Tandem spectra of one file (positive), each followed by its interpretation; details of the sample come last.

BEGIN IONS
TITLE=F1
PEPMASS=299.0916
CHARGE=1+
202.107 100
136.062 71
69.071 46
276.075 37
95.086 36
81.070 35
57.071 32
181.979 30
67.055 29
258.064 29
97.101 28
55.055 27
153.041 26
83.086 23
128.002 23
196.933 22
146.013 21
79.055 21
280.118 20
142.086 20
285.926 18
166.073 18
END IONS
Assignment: Low-mass fragments fit 97.101 C7H13+, 95.086 C7H11+, 83.086 C6H11+, 81.070 C6H9+, 79.055 C6H7+, 69.071 C5H9+, 67.055 C5H7+, 57.071 C4H9+, 55.055 C4H7+. Retention 0.7 min.

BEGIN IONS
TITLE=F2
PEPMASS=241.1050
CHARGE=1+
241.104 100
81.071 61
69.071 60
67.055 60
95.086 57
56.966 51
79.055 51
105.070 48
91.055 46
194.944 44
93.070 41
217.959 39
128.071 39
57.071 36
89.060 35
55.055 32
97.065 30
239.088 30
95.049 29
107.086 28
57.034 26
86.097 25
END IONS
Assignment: Low-mass fragments fit 105.070 C8H9+, 97.065 C6H9O+, 95.086 C7H11+, 91.055 C7H7+, 89.060 C4H9O2+, 86.097 C5H12N+, 81.071 C6H9+, 79.055 C6H7+, 69.071 C5H9+, 67.055 C5H7+, 57.071 C4H9+, 57.034 C3H5O+, 55.055 C4H7+. Retention 2.3 min.

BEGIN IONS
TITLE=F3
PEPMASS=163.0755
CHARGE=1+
139.982 100
105.034 94 C7H5O+ (loss of C3H6O)
80.946 55
140.030 40
163.075 37 C10H11O2+ (precursor)
91.055 27 C7H7+ (loss of C3H4O2)
105.070 26 C8H9+ (loss of C2H2O2)
116.966 25
117.070 20 C9H9+ (loss of CH2O2)
119.086 17 C9H11+ (loss of CO2)
93.070 17 C7H9+ (loss of C3H2O2)
79.055 15 C6H7+ (loss of C4H4O2)
98.956 14
107.086 11 C8H11+ (loss of C2O2)
107.050 11 C7H7O+ (loss of C3H4O)
138.986 11
67.055 11 C5H7+ (loss of C5H4O2)
81.071 11 C6H9+ (loss of C4H2O2)
95.086 10
145.065 10 C10H9O+ (loss of H2O)
161.096 9
140.982 9
END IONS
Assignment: Ion formula C10H11O2+; adduct and structure open. Retention 2.6 min.
Ranked candidates for C10H10O2 [M+H]+: Allyl benzoate, C=CCOC(=O)c1ccccc1 (0.37); Benzoylacetone, CC(=O)CC(=O)c1ccccc1 (0.05); something else (0.58)

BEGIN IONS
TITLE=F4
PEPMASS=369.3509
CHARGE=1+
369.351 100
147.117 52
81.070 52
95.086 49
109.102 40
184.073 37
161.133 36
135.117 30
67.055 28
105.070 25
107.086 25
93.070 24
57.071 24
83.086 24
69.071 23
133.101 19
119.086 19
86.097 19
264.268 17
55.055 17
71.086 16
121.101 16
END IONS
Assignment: Low-mass fragments fit 161.133 C12H17+, 147.117 C11H15+, 135.117 C10H15+, 133.101 C10H13+, 121.101 C9H13+, 119.086 C9H11+, 109.102 C8H13+, 107.086 C8H11+, 105.070 C8H9+, 95.086 C7H11+, 93.070 C7H9+, 86.097 C5H12N+, 83.086 C6H11+, 81.070 C6H9+, 71.086 C5H11+, 69.071 C5H9+, 67.055 C5H7+, 57.071 C4H9+, 55.055 C4H7+. Retention 4.6 min.

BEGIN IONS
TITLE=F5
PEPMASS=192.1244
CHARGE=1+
192.125 100 C9H14N5+ (precursor)
135.044 95
151.098 76 C7H11N4+ (loss of C2H3N)
110.072 74 C5H8N3+ (loss of C4H6N2)
149.082 73 C7H9N4+ (loss of C2H5N)
109.076 60 C6H9N2+ (loss of C3H5N3)
150.103 55 C8H12N3+ (loss of CH2N2)
136.087 54 C7H10N3+ (loss of C2H4N2)
134.071 40 C7H8N3+ (loss of C2H6N2)
124.087 39 C6H10N3+ (loss of C3H4N2)
112.087 35 C5H10N3+ (loss of C4H4N2)
122.071 35 C6H8N3+ (loss of C3H6N2)
58.066 35 C3H8N+
148.087 34 C8H10N3+ (loss of CH4N2)
175.098 33 C9H11N4+ (loss of NH3)
95.061 32 C5H7N2+ (loss of C4H7N3)
111.080 32
111.092 31 C6H11N2+ (loss of C3H3N3)
56.050 30 C3H6N+
83.061 29 C4H7N2+
81.045 28 C4H5N2+
68.050 28 C4H6N+
END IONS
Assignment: Ion formula probably C9H14N5+. Retention 5.5 min.

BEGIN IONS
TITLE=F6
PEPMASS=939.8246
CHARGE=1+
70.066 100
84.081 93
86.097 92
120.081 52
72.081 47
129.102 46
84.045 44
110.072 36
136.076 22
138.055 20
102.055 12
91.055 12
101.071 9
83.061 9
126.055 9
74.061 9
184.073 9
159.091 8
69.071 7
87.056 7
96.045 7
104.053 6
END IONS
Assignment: Low-mass fragments fit 120.081 C8H10N+, 110.072 C5H8N3+, 102.055 C4H8NO2+, 101.071 C4H9N2O+, 96.045 C5H6NO+, 91.055 C7H7+, 87.056 C3H7N2O+, 86.097 C5H12N+, 84.081 C5H10N+, 84.045 C4H6NO+, 83.061 C4H7N2+, 74.061 C3H8NO+, 72.081 C4H10N+, 70.066 C4H8N+, 69.071 C5H9+. Retention 5.9 min.

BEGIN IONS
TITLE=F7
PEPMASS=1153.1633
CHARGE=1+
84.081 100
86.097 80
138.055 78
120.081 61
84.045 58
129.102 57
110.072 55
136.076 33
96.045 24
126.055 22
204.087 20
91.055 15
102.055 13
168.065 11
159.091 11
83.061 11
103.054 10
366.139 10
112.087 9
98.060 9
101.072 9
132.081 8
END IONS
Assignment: Low-mass fragments fit 159.091 C10H11N2+, 132.081 C9H10N+, 120.081 C8H10N+, 112.087 C5H10N3+, 110.072 C5H8N3+, 103.054 C8H7+, 102.055 C4H8NO2+, 101.072 C4H9N2O+, 98.060 C5H8NO+, 96.045 C5H6NO+, 91.055 C7H7+, 86.097 C5H12N+, 84.081 C5H10N+, 84.045 C4H6NO+, 83.061 C4H7N2+. Retention 5.9 min.

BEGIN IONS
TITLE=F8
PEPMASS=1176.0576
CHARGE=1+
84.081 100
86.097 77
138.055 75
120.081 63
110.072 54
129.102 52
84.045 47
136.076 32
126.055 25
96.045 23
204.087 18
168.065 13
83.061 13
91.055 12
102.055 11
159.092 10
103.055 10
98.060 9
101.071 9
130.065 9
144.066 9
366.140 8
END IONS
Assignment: Low-mass fragments fit 159.092 C10H11N2+, 144.066 C6H10NO3+, 130.065 C9H8N+, 120.081 C8H10N+, 110.072 C5H8N3+, 103.055 C8H7+, 102.055 C4H8NO2+, 101.071 C4H9N2O+, 98.060 C5H8NO+, 96.045 C5H6NO+, 91.055 C7H7+, 86.097 C5H12N+, 84.081 C5H10N+, 84.045 C4H6NO+, 83.061 C4H7N2+. Retention 5.9 min.

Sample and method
Acquired on: Q Exactive
Sample: run type: pooled QC; method: C8 column, positive mode, Q Exactive
Study: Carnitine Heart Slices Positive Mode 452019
